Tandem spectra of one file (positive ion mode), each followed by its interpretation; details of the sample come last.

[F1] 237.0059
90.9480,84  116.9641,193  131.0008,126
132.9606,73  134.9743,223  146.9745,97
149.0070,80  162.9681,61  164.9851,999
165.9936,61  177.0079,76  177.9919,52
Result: Reads as inorganic or metal-containing ion. (p = 0.80). Eluted at 0.2 min.

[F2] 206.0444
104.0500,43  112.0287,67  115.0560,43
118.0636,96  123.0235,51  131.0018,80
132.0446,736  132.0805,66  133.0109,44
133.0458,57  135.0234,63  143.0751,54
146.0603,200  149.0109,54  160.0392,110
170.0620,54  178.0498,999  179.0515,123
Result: [M+H]+ of C10H7NO4, probably xanthurenic acid, O=C(O)c1cc(O)c2cccc(O)c2n1. Class: Quinolines and derivatives. (p = 0.72). Eluted at 1.0 min.
Peak formulas, by exact mass: 178.0498 C9H8NO3+ (CO lost) | 160.0392 C9H6NO2+ (CH2O2 lost) | 132.0446 C8H6NO+ (C2H2O3 lost) | 104.0500 C7H6N+
Chance of each structure for C10H7NO4 [M+H]+: xanthurenic acid, O=C(O)c1cc(O)c2cccc(O)c2n1: 72% | something else: 28%

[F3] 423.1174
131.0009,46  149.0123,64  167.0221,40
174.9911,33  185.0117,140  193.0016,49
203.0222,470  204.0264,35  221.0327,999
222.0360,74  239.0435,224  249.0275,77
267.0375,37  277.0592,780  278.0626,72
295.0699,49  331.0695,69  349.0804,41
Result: Neutral losses: C6H10O4 to 277.0592. Formula candidates: C18H25NaO8P+ 0.14; C14H23N4O9S+ 0.08. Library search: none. Eluted at 1.6 min.

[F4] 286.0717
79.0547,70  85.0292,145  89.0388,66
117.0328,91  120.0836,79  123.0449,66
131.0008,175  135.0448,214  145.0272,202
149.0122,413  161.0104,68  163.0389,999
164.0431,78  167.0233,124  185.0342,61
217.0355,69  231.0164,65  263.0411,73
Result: Small ions: 89.0388 C7H5+, 79.0547 C6H7+. Formula: undetermined. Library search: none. Eluted at 2.2 min.

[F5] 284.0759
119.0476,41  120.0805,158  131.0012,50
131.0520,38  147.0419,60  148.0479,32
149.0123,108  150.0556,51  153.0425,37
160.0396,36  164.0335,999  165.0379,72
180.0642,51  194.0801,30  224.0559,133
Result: Tentative composition C12H14NO7+. (p = 0.86). Eluted at 2.5 min.
Peak formulas, by exact mass: 224.0559 C10H10NO5+ (C2H4O2 lost) | 180.0642 C9H10NO3+ | 164.0335 C8H6NO3+ | 120.0805 C8H10N+

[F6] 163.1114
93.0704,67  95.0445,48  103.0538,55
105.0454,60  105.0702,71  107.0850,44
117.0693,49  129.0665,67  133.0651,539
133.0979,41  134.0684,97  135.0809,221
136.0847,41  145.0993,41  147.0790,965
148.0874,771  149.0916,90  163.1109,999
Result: The ion is C11H15O+. (p = 0.97). Eluted at 3.6 min.
Peak formulas, by exact mass: 163.1109 C11H15O+ precursor | 148.0874 C10H12O+• | 135.0809 C9H11O+ (C2H4 lost) | 133.0651 C9H9O+ (C2H6 lost) | 117.0693 C9H9+ (C2H6O lost) | 107.0850 C8H11+ (C3H4O lost) | 105.0702 C8H9+ (C3H6O lost) | 103.0538 C8H7+ (C3H8O lost) | 93.0704 C7H9+ (C4H6O lost)

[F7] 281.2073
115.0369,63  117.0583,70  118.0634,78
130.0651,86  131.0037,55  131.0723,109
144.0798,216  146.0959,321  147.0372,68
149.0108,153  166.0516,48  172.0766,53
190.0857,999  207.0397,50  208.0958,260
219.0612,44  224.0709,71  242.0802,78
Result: Formula: undetermined. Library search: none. Eluted at 4.6 min.

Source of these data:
Source given for the study: food metagenome
Instrument: maXis
Sample: method: C18 reverse phase, positive ESI, maXis Impact HD; material: supernatant from fermenting juice; strain: apple variety Ribston Pippen; extract: methanol; latitude and longitude as deposited: 33.07 N, 116.59 W; time: day 21 of fermentation
Data set: GFOP - Food - Plate1-26;28
Keywords: Food, Global FoodOmics, GFOP, Beverage
